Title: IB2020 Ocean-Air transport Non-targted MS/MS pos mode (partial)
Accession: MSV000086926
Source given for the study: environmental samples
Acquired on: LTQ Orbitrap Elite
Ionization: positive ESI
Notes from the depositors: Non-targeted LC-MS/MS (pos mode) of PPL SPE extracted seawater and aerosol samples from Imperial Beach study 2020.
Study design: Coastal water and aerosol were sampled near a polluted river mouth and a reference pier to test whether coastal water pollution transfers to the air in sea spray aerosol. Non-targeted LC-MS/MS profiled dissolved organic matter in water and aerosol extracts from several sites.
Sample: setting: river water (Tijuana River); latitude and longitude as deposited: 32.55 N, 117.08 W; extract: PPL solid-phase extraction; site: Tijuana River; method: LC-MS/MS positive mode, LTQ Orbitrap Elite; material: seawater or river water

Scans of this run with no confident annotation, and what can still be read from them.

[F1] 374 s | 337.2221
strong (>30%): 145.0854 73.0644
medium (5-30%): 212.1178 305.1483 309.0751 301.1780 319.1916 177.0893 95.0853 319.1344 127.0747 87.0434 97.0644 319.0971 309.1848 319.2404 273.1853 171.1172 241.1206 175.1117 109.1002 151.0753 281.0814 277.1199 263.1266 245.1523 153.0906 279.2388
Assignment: Low-mass fragments fit 145.0854 C7H13O3+, 127.0747 C7H11O2+, 109.1002 C8H13+, 97.0644 C6H9O+, 95.0853 C7H11+, 87.0434 C4H7O2+, 73.0644 C4H9O+. Candidate ion formulas, none certain: C16H33O7+, score 0.36. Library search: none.

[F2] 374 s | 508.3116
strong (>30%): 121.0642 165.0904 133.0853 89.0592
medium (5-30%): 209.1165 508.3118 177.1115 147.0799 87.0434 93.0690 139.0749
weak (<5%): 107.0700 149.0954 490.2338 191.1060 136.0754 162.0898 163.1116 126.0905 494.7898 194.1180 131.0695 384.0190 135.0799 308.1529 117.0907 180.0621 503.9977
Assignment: Likely OCCOCCOCCOCCOCCOCCOCCOCCOCCOc1ccccc1 (C24H42O10, [M+NH4]+). Class: Phenol ethers.
Structure candidates for C24H42O10 [M+NH4]+, most likely first: OCCOCCOCCOCCOCCOCCOCCOCCOCCOc1ccccc1, p=0.75 | something else, p=0.25
Annotated peaks: m/z 87.0434 C4H7O2+ | m/z 89.0592 C4H9O2+ from *CCOCCO | m/z 93.0690 C7H9+ | m/z 107.0700 C4H11O3+ from *OCCOCCO | m/z 121.0642 C8H9O+ from *CCOc1ccccc1 | m/z 133.0853 C6H13O3+ from *CCOCCOCCO | m/z 139.0749 C8H11O2+ from *OCCOc1ccccc1 | m/z 147.0799 C10H11O+ | m/z 149.0954 C10H13O+ | m/z 165.0904 C10H13O2+ from *CCOCCOc1ccccc1 | m/z 177.1115 C8H17O4+ from *CCOCCOCCOCCO | m/z 209.1165 C12H17O3+ from *CCOCCOCCOc1ccccc1 | m/z 508.3118 C24H46NO10+ precursor

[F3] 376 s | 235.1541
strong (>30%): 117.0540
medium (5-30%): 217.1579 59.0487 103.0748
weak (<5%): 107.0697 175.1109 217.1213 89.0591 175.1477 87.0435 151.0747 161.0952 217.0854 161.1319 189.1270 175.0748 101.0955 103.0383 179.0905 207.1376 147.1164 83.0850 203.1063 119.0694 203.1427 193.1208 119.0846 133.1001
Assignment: Tentatively methyl 2-[2-(2-butoxyethoxy)ethoxy]acetate, CCCCOCCOCCOCC(=O)OC or a related isomer (C11H22O5, [M+H]+).
Structure candidates for C11H22O5 [M+H]+, most likely first: methyl 2-[2-(2-butoxyethoxy)ethoxy]acetate, CCCCOCCOCCOCC(=O)OC, p=0.38 | something else, p=0.62
Annotated peaks: m/z 59.0487 C3H7O+ loss of C8H16O4 | m/z 103.0748 C5H11O2+ loss of C6H12O3 | m/z 117.0540 C5H9O3+ loss of C6H14O2

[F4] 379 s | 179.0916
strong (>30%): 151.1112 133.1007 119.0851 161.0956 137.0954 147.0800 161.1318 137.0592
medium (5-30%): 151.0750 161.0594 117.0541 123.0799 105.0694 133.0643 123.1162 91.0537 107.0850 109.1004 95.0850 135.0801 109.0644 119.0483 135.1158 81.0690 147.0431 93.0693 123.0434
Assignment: Low-mass fragments fit 137.0954 C9H13O+, 137.0592 C8H9O2+, 133.1007 C10H13+, 123.0799 C8H11O+, 123.0434 C7H7O2+, 119.0483 C8H7O+, 117.0541 C5H9O3+, 109.1004 C8H13+, 107.0850 C8H11+. Formula: undetermined. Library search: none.

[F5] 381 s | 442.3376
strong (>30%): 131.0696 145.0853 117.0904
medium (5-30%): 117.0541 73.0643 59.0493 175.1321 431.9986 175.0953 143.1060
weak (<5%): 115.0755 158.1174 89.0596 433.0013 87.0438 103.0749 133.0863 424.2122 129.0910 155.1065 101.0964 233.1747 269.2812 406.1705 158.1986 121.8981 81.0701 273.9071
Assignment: Tentatively PPG (7), CC(O)COC(C)COC(C)COC(C)COC(C)COC(C)COC(C)CO (C21H44O8, [M+NH4]+).
Structure candidates for C21H44O8 [M+NH4]+, most likely first: PPG (7), CC(O)COC(C)COC(C)COC(C)COC(C)COC(C)COC(C)CO, p=0.62 | something else, p=0.38
Annotated peaks: m/z 59.0493 C3H7O+ | m/z 73.0643 C4H9O+ | m/z 117.0541 C5H9O3+ | m/z 117.0904 C6H13O2+ | m/z 131.0696 C6H11O3+ | m/z 143.1060 C8H15O2+ | m/z 145.0853 C7H13O3+ | m/z 175.0953 C8H15O4+ | m/z 175.1321 C9H19O3+

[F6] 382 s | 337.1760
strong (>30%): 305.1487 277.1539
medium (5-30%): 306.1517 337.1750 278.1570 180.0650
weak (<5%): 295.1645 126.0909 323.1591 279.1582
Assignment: Best ion formula, uncertain: C17H25N2O5+.
Annotated peaks: m/z 180.0650 C9H10NO3+ loss of C8H15NO2 | m/z 277.1539 C15H21N2O3+ loss of C2H4O2 | m/z 305.1487 C16H21N2O4+ loss of CH4O | m/z 337.1750 C17H25N2O5+ precursor

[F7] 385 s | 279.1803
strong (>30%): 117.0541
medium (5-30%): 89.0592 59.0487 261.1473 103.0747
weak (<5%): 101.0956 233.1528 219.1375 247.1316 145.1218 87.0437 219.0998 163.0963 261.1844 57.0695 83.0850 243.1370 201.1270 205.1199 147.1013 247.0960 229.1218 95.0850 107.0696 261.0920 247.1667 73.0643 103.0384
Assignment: Tentatively methyl 2-[2-[2-(2-butoxyethoxy)ethoxy]ethoxy]acetate, CCCCOCCOCCOCCOCC(=O)OC (C13H26O6, [M+H]+).
Structure candidates for C13H26O6 [M+H]+, most likely first: methyl 2-[2-[2-(2-butoxyethoxy)ethoxy]ethoxy]acetate, CCCCOCCOCCOCCOCC(=O)OC, p=0.52 | CCCCOCCOCCOCCOC(=O)COC (in silico), p=0.03 | something else, p=0.45
Annotated peaks: m/z 59.0487 C3H7O+ | m/z 89.0592 C4H9O2+ loss of C9H18O4 | m/z 101.0956 C6H13O+ loss of C7H14O5 | m/z 103.0747 C5H11O2+ loss of C8H16O4 | m/z 117.0541 C5H9O3+ loss of C8H18O3

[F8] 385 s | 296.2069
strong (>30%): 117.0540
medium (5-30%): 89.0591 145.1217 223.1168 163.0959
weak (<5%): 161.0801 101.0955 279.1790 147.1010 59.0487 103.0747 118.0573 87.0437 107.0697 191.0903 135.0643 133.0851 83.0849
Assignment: Tentatively methyl 2-[2-[2-(2-butoxyethoxy)ethoxy]ethoxy]acetate, CCCCOCCOCCOCCOCC(=O)OC (C13H26O6, [M+NH4]+).
Structure candidates for C13H26O6 [M+NH4]+, most likely first: methyl 2-[2-[2-(2-butoxyethoxy)ethoxy]ethoxy]acetate, CCCCOCCOCCOCCOCC(=O)OC, p=0.66 | something else, p=0.34
Annotated peaks: m/z 89.0591 C4H9O2+ | m/z 117.0540 C5H9O3+ loss of C8H21NO3 | m/z 145.1217 C8H17O2+ loss of C5H13NO4 | m/z 161.0801 C7H13O4+ loss of C6H17NO2 | m/z 163.0959 C7H15O4+ loss of C6H15NO2 | m/z 223.1168 C9H19O6+ loss of C4H11N

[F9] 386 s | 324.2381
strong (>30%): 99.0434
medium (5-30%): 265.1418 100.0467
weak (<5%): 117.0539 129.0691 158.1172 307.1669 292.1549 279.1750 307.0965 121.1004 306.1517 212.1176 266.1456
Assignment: Best ion formula, uncertain: C15H34NO6+.
Annotated peaks: m/z 99.0434 C5H7O2+ | m/z 117.0539 C5H9O3+

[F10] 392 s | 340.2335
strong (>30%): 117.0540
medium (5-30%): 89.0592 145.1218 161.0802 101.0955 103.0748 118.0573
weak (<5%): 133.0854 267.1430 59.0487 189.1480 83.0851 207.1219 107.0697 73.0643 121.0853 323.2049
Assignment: Likely CCCCOCCOCCOCCOCCOCC(=O)OC (C15H30O7, [M+NH4]+). Class: Carboxylic acids and derivatives.
Structure candidates for C15H30O7 [M+NH4]+, most likely first: CCCCOCCOCCOCCOCCOCC(=O)OC, p=0.73 | something else, p=0.27
Annotated peaks: m/z 89.0592 C4H9O2+ | m/z 101.0955 C6H13O+ from *CCOCCCC | m/z 103.0748 C5H11O2+ | m/z 117.0540 C5H9O3+ from *CCOCC(=O)OC | m/z 133.0854 C6H13O3+ | m/z 145.1218 C8H17O2+ from *CCOCCOCCCC | m/z 161.0802 C7H13O4+ from *CCOCCOCC(=O)OC

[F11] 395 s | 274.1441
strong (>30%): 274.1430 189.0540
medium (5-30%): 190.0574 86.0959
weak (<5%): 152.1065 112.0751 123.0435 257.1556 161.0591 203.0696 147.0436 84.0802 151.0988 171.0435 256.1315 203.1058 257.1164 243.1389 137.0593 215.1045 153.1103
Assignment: Tentatively O=C(C=CC=Cc1ccc(O)c(O)c1)N1CCCCC1 (C16H19NO3, [M+H]+).
Structure candidates for C16H19NO3 [M+H]+, most likely first: O=C(C=CC=Cc1ccc(O)c(O)c1)N1CCCCC1, p=0.65 | something else, p=0.35
Annotated peaks: m/z 86.0959 C5H12N+ loss of C11H8O3 | m/z 112.0751 C6H10NO+ loss of C10H10O2 | m/z 123.0435 C7H7O2+ loss of C9H13NO | m/z 152.1065 C9H14NO+ loss of C7H6O2 | m/z 161.0591 C10H9O2+ loss of C6H11NO | m/z 189.0540 C11H9O3+ loss of C5H11N | m/z 274.1430 C16H20NO3+ precursor

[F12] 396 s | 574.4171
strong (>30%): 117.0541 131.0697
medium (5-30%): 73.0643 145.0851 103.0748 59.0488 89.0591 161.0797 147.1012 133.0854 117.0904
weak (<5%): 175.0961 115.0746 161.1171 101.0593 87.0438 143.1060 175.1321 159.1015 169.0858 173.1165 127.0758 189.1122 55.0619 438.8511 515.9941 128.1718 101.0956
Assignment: C27H60NO11+; most likely C27H56O11 as [M+NH4]+. No structure assigned.
Annotated peaks: m/z 59.0488 C3H7O+ | m/z 73.0643 C4H9O+ | m/z 89.0591 C4H9O2+ | m/z 103.0748 C5H11O2+ | m/z 115.0746 C6H11O2+ | m/z 117.0541 C5H9O3+ | m/z 117.0904 C6H13O2+ | m/z 131.0697 C6H11O3+ | m/z 133.0854 C6H13O3+ | m/z 145.0851 C7H13O3+ | m/z 147.1012 C7H15O3+ | m/z 161.0797 C7H13O4+ | m/z 161.1171 C8H17O3+ | m/z 175.0961 C8H15O4+

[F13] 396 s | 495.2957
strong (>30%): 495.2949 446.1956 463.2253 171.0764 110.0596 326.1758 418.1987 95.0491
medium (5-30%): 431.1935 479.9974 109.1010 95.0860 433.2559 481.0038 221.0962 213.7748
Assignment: Best ion formula, uncertain: C27H43O8+. This scan alone may not settle the call.

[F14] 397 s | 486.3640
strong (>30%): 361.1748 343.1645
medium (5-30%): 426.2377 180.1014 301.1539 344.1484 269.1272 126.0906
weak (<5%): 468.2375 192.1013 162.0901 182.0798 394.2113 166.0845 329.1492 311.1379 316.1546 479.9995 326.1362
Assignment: The ion is C23H52NO9+. This scan alone may not settle the call. Some main peaks are unassigned, so the spectrum may be mixed.

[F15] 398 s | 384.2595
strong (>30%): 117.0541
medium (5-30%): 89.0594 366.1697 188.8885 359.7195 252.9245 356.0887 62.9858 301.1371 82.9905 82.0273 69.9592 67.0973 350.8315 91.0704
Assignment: Low-mass fragments fit 117.0541 C5H9O3+, 89.0594 C4H9O2+. Formula: undetermined. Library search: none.

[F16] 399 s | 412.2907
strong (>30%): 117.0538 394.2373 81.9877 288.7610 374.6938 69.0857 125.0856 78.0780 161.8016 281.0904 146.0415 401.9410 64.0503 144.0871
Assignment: The ion is C19H42NO8+. This scan alone may not settle the call.

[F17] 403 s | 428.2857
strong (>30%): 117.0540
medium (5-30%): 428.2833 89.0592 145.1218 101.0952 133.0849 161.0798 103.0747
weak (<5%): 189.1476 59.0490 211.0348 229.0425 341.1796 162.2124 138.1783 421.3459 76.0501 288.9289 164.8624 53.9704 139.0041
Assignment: Tentatively CCCCOCCOCCOCCOCCOCCOCCOCC(=O)OC (C19H38O9, [M+NH4]+). Class: Carboxylic acids and derivatives.
Structure candidates for C19H38O9 [M+NH4]+, most likely first: CCCCOCCOCCOCCOCCOCCOCCOCC(=O)OC, p=0.51 | CCCCOCCOCCOCCOCCOCCOCCOCCC(=O)O, p=0.10 | something else, p=0.39
Annotated peaks: m/z 89.0592 C4H9O2+ | m/z 101.0952 C6H13O+ | m/z 103.0747 C5H11O2+ | m/z 117.0540 C5H9O3+ | m/z 133.0849 C6H13O3+ | m/z 145.1218 C8H17O2+ | m/z 161.0798 C7H13O4+ | m/z 189.1476 C10H21O3+ | m/z 428.2833 C19H42NO9+ precursor

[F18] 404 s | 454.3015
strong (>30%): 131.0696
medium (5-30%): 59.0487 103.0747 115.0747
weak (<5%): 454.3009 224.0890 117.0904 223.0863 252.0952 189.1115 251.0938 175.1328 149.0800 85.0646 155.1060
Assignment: Best ion formula, uncertain: C21H44NO9+.
Annotated peaks: m/z 59.0487 C3H7O+ | m/z 103.0747 C5H11O2+ | m/z 115.0747 C6H11O2+ | m/z 131.0696 C6H11O3+ | m/z 454.3009 C21H44NO9+ precursor

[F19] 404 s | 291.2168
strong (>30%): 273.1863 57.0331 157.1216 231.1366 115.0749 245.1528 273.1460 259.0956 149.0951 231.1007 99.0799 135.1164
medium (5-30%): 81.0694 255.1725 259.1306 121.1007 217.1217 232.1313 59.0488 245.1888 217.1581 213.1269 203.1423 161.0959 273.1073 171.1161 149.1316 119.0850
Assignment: Best ion formula, uncertain: C15H31O5+. Another ion of the same compound would help confirm this.
